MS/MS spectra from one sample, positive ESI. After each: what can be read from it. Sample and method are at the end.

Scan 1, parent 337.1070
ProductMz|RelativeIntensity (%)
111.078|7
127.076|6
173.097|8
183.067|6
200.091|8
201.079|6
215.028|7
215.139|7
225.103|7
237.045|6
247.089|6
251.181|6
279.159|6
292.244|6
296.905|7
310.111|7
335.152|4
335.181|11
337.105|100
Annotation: Ion formula probably C18H18NaO5+. Another ion of the same compound would help confirm this. Elutes at 262 s.

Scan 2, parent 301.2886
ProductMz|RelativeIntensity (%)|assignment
107.049|6|C7H7O+
240.233|100|C15H30NO+ loss of C2H7NO
241.237|28|
258.247|3|
301.285|18|precursor
Annotation: Tentatively lauramidopropyl dimethylamine oxide, CCCCCCCCCCCC(=O)NCCC[N+](C)(C)[O-] or a related isomer (C17H36N2O2, [M+H]+). Estimated probability 0.61. Elutes at 272 s.
Chance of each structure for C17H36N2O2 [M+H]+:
  lauramidopropyl dimethylamine oxide, CCCCCCCCCCCC(=O)NCCC[N+](C)(C)[O-] (61%)
  none of these (39%)

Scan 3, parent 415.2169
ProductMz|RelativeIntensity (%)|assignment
104.062|7|C3H7FN3+
108.090|8|
115.055|11|
119.086|100|
120.088|7|
134.070|8|
135.081|24|
136.087|6|
147.069|12|
161.097|6|C8H14FO2+
192.140|7|C9H19FNO2+
202.158|7|
210.957|12|
245.096|7|C15H14FO2+
245.142|8|C15H18FN2+
255.122|8|
273.140|7|
281.136|18|
293.203|7|
304.073|7|
312.866|8|
341.194|10|
351.112|9|
369.131|24|
370.130|9|
374.149|10|
377.124|6|
377.197|8|
381.216|6|
387.136|12|
394.167|6|
395.093|7|
396.165|7|
399.237|8|
413.240|6|
415.213|14|precursor
Annotation: Ion formula probably C22H28FN4O3+. This scan alone may not settle the call. Estimated probability 0.57. Elutes at 297 s.

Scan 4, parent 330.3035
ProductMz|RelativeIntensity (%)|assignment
80.016|5|
105.034|5|
107.077|4|
119.081|5|
125.098|5|
132.098|5|
137.136|4|
146.091|5|
149.060|20|
151.115|5|
155.106|5|C9H15O2+
171.105|5|
173.134|5|
185.139|5|
223.207|6|
235.133|5|
264.266|16|C18H34N+ loss of CH6O3
265.273|5|
272.079|5|
276.263|8|
277.262|6|
277.319|5|
279.222|5|
284.147|7|
287.145|5|
287.283|5|
294.279|100|C19H36NO+ loss of 2 H2O
295.282|23|
300.134|5|
303.104|6|
312.290|11|C19H38NO2+ loss of H2O
313.283|5|
314.129|5|
317.174|6|
324.148|5|
330.306|5|
Annotation: Ion formula probably C19H40NO3+. Estimated probability 0.50. Elutes at 298 s.

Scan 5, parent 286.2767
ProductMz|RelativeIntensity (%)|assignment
103.075|3|
111.116|3|
125.129|5|
135.119|5|
196.181|3|
197.188|8|C13H25O+ loss of C4H11NO
238.251|17|C16H32N+ loss of CH4O2
245.121|3|
250.255|6|
261.243|5|
268.264|100|C17H34NO+ loss of H2O
269.267|23|
281.082|3|
286.276|6|precursor
Annotation: Likely formula C17H35NO2 ([M+H]+, ion C17H36NO2+). Estimated probability 0.83. Elutes at 302 s.

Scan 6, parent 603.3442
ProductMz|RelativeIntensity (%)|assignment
97.101|11|C7H13+
98.102|4|
107.087|9|
125.096|18|C8H13O+
137.096|4|
153.085|5|
159.095|4|
189.113|6|C9H17O4+
191.110|4|
227.128|64|C12H19O4+
227.165|4|
228.130|10|
233.065|4|
241.148|5|
245.136|8|C12H21O5+
263.103|4|
367.247|4|
377.274|4|
379.216|4|
397.222|46|C21H33O7+
398.222|21|
399.235|4|
415.231|100|C21H35O8+
416.238|34|
417.237|13|
437.221|4|
549.305|10|C30H45O9+ loss of 3 H2O
550.310|5|
551.323|5|
567.314|29|C30H47O10+ loss of 2 H2O
568.319|14|
585.325|34|C30H49O11+ loss of H2O
586.331|27|
587.334|8|
588.329|5|
603.336|4|precursor
Annotation: Ion formula probably C30H51O12+. Elutes at 311 s.

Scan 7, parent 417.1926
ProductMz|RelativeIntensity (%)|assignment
91.052|7|C7H7+
102.048|5|
103.057|6|
104.062|8|
105.068|7|C8H9+
107.085|15|C8H11+
117.069|13|C9H9+
119.086|99|C9H11+
120.089|23|
129.056|7|C6H9O3+
130.008|6|
135.081|13|C9H11O+
161.095|8|C11H13O+
210.072|6|
237.159|7|
237.189|6|
249.002|5|
261.143|8|
263.132|5|
272.122|6|
281.137|6|C15H21O5+
283.166|7|C19H23O2+
293.213|5|
300.124|5|
301.997|5|
308.751|6|
312.296|6|
324.138|5|
339.294|6|
349.124|6|C18H21O7+ loss of C5H8
369.193|6|
410.869|5|
415.082|5|
415.208|9|
415.240|8|
417.189|100|precursor
Annotation: Ion formula probably C23H29O7+. This scan alone may not settle the call. Estimated probability 0.76. Elutes at 314 s.

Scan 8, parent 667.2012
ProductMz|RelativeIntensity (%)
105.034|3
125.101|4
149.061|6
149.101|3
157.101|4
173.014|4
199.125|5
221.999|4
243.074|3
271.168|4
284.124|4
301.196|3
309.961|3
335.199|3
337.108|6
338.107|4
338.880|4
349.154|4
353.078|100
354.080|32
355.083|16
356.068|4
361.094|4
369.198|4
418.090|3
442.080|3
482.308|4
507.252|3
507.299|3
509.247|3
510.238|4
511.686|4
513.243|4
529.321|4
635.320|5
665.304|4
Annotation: Ion formula probably C32H36NaO14+. Estimated probability 0.57. Elutes at 321 s.

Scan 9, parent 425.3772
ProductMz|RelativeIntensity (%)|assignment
97.102|6|C7H13+
107.085|5|C8H11+
112.074|4|C6H10NO+
119.090|5|
128.992|4|
135.117|6|C10H15+
139.112|4|C9H15O+
179.001|4|
195.136|4|C12H19O2+
210.098|5|
241.143|4|
245.074|5|
254.989|5|
293.183|5|
303.186|5|
322.311|100|C21H40NO+
323.317|26|
327.198|4|
344.285|5|
365.138|4|
365.273|4|
371.251|4|
379.192|4|
399.205|6|
413.678|4|
423.187|5|
425.371|15|precursor
Annotation: Ion formula probably C25H49N2O3+. This scan alone may not settle the call. Estimated probability 0.78. Elutes at 354 s.
Chance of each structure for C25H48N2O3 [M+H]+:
  CCCCCCCCC=CCCCCCCCC(=O)NCCC[N+](C)(C)CC(=O)[O-] (44%)
  none of these (56%)

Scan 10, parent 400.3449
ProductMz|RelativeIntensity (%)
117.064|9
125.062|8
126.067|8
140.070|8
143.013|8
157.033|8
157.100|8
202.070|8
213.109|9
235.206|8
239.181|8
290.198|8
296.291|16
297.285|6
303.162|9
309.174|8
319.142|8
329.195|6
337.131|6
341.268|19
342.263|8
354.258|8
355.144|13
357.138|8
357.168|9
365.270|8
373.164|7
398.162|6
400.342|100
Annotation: Ion formula probably C23H46NO4+. This scan alone may not settle the call. Elutes at 357 s.

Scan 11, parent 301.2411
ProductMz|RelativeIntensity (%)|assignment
91.056|6|
93.071|7|C7H9+
94.076|6|
95.086|13|C7H11+
99.053|7|
103.038|7|C4H7O3+
105.066|7|
107.086|11|C8H11+
109.102|21|C8H13+
111.085|7|
121.102|38|C9H13+
122.108|9|
123.118|7|C9H15+
125.096|7|C8H13O+
135.119|15|
136.120|13|
139.114|8|
139.142|7|
149.132|14|C11H17+
150.132|7|
165.027|7|
167.144|9|C11H19O+
177.085|13|
179.099|6|
183.050|6|
191.179|100|C14H23+
192.181|17|
198.155|7|
209.189|70|C14H25O+ loss of C3H8O3
210.193|18|
227.198|11|C14H27O2+ loss of C3H6O2
258.052|8|
258.253|15|
283.176|7|
283.225|52|C17H31O3+ loss of H2O
284.231|11|
Annotation: Likely formula C17H32O4 ([M+H]+, ion C17H33O4+). Estimated probability 0.79. Elutes at 363 s.

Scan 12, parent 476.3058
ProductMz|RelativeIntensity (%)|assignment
95.050|6|C6H7O+
105.066|6|
107.047|6|C7H7O+
108.087|5|
117.070|6|C9H9+
119.109|6|
128.061|12|
129.067|5|
132.065|7|
135.080|29|C9H11O+
136.080|7|
146.074|5|
147.076|6|
157.978|7|
183.034|6|
185.986|6|
187.113|6|C13H15O+
191.107|100|C12H15O2+
192.112|12|
206.094|6|C15H12N+
209.113|6|
211.128|6|
235.130|10|C14H19O3+
253.140|8|C14H21O4+
293.111|5|
309.204|45|C18H29O4+
310.215|10|C21H28NO+
341.171|6|
373.276|7|
378.228|7|C21H32NO5+ loss of C6H10O
429.187|6|
439.354|7|
441.306|6|
442.284|6|
459.257|6|
459.342|6|
Annotation: Ion formula probably C27H42NO6+. Estimated probability 0.51. Elutes at 364 s.
Chance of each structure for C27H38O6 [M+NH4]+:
  CCCCOCCOCC(O)COc1ccc(C(C)(C)c2ccc(OCC3CO3)cc2)cc1 (38%)
  none of these (62%)

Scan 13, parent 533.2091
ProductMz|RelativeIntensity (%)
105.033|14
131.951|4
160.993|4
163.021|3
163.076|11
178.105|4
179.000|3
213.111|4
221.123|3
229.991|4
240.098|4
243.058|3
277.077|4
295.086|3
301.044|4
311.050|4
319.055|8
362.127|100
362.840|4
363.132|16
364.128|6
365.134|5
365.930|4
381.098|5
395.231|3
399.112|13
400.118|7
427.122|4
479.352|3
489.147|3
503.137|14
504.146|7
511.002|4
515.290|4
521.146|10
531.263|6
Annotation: [M+H]+ of C26H25FN8O4, probably C#CCN(Cc1cc2c(=O)[nH]c(C)nc2cc1C)c1ccc(C(=O)NC(CCc2nn[nH]n2)C(=O)O)c(F)c1. Likely class: Benzene and substituted derivatives. Estimated probability 0.77. Elutes at 366 s.
Chance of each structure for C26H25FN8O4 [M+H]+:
  C#CCN(Cc1cc2c(=O)[nH]c(C)nc2cc1C)c1ccc(C(=O)NC(CCc2nn[nH]n2)C(=O)O)c(F)c1 (77%)
  none of these (23%)

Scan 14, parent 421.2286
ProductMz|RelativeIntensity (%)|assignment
131.087|3|
133.088|6|
141.114|6|
149.028|3|
171.138|3|
177.112|3|
213.068|3|
227.200|4|C14H27O2+
239.151|8|
257.251|5|
282.147|3|
301.272|4|
317.939|4|
319.203|3|
341.266|100|C18H38NaO4+ loss of HPO3
342.270|30|
343.274|3|
350.247|3|
401.170|4|
407.340|15|
418.191|3|
Annotation: Tentatively Tri(butoxyethyl)phosphate, CCCCOCCOP(=O)(OCCOCCCC)OCCOCCCC (C18H39O7P, [M+Na]+). This scan alone may not settle the call. Estimated probability 0.66. Elutes at 378 s.
Chance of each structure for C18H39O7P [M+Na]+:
  Tri(butoxyethyl)phosphate, CCCCOCCOP(=O)(OCCOCCCC)OCCOCCCC (66%)
  none of these (34%)

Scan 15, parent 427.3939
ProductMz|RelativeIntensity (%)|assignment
114.103|4|
134.084|3|
151.098|5|
163.150|3|
166.010|3|
167.082|4|
178.113|3|
183.091|4|
188.099|3|
202.981|3|
209.114|3|
218.115|3|
223.971|3|
239.150|5|
243.157|3|
286.020|3|
288.105|4|
295.123|3|
309.292|4|
324.326|100|C21H42NO+
325.130|4|
325.329|25|
326.335|7|
330.204|3|
333.210|4|
349.109|3|
405.170|4|
407.334|12|
407.824|3|
408.341|9|
409.347|3|
424.767|3|
427.389|22|precursor
Annotation: Tentatively carboxymethyl-dimethyl-[3-(octadecanoylamino)propyl]azanium, CCCCCCCCCCCCCCCCCC(=O)NCCC[N+](C)(C)CC(=O)[O-] or a related isomer (C25H50N2O3, [M+H]+). Estimated probability 0.53. Elutes at 380 s.
Chance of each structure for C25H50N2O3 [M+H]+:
  carboxymethyl-dimethyl-[3-(octadecanoylamino)propyl]azanium, CCCCCCCCCCCCCCCCCC(=O)NCCC[N+](C)(C)CC(=O)[O-] (53%)
  none of these (47%)

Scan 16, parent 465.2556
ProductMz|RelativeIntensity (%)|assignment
131.005|4|
169.193|4|
177.112|4|C8H17O4+
184.063|4|
189.046|4|
193.119|4|
203.111|4|
216.989|4|
283.176|14|
346.395|4|
363.317|3|
364.308|6|
367.198|4|
385.293|100|C20H42NaO5+ loss of HPO3
385.365|4|
386.298|18|
387.295|6|
407.262|4|
411.191|4|
420.229|4|
438.196|3|
444.269|4|
451.363|20|
452.368|6|
462.308|4|
463.282|4|
463.306|7|
Annotation: Tentatively CCCCCCCCCCCCOCCOCCOCCOCCOP(=O)(O)O or a related isomer (C20H43O8P, [M+Na]+). Another ion of the same compound would help confirm this. Estimated probability 0.59. Elutes at 380 s.

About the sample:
Organism or sample type: Homo sapiens
Mass spectrometer: maXis
Preparation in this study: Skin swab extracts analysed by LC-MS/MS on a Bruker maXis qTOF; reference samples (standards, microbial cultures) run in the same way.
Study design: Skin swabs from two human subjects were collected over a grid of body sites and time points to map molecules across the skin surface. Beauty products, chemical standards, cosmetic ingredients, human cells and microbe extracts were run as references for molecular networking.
Material: skin swab
Study: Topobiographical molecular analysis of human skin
